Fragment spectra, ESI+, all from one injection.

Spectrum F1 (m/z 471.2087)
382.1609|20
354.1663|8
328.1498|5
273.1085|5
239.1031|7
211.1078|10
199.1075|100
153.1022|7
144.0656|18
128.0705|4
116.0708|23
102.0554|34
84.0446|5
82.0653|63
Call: By mass alone: 153.1022 C8H13N2O+, 144.0656 C6H10NO3+, 116.0708 C5H10NO2+, 102.0554 C4H8NO2+, 84.0446 C4H6NO+, 82.0653 C5H8N+. Formula candidates: C20H31N4O9+ (score 0.13, explains 100%). tR 3.2 min.

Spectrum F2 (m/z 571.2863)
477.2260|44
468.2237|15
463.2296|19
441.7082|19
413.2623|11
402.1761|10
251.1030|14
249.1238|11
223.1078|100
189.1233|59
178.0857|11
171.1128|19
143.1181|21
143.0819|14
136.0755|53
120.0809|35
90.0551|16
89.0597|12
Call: Formula candidates: C27H43N2O11+ (score 0.57, explains 88%). If C27H43N2O11+: main product ions: 468.2237 C23H34NO9+, 463.2296 C20H35N2O10+, 402.1761 C18H28NO9+, 251.1030 C12H15N2O4+, 249.1238 C13H17N2O3+, 223.1078 C11H15N2O3+, 189.1233 C8H17N2O3+, 178.0857 C10H12NO2+, 171.1128 C8H15N2O2+, 143.1181 C7H15N2O+, 143.0819 C6H11N2O2+, 136.0755 C8H10NO+, 120.0809 C8H10N+, 90.0551 C3H8NO2+, 89.0597 C4H9O2+. tR 3.3 min.

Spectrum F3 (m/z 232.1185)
214.1157|10
197.1177|8
179.1067|13
173.0959|10
169.1222|8
167.9633|9
155.0703|6 C8H11O3+
150.0996|11
149.9528|8
134.0448|100 C4H8NO4+
116.0344|18 C4H6NO3+
109.1014|7 C8H13+
108.0891|11
105.9633|13
99.0808|25 C6H11O+
88.0395|33 C3H6NO2+
74.0237|8 C2H4NO2+
71.0856|23 C5H11+
Call: Tentatively Asp-C6:0, CCCCCC(=O)NC(CC(=O)O)C(=O)O or a related isomer (C10H17NO5, [M+H]+). (p = 0.58). tR 3.8 min.
Structure candidates for C10H17NO5 [M+H]+, most likely first: Asp-C6:0, CCCCCC(=O)NC(CC(=O)O)C(=O)O 0.21; not listed 0.79

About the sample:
Species named by the depositors: Cyanobacteria
MS platform: Q Exactive
Preparation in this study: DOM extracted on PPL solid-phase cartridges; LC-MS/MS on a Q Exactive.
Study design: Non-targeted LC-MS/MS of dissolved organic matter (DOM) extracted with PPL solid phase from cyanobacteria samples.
Material: dissolved organic matter PPL extract
Extract: PPL solid phase extraction
Dataset: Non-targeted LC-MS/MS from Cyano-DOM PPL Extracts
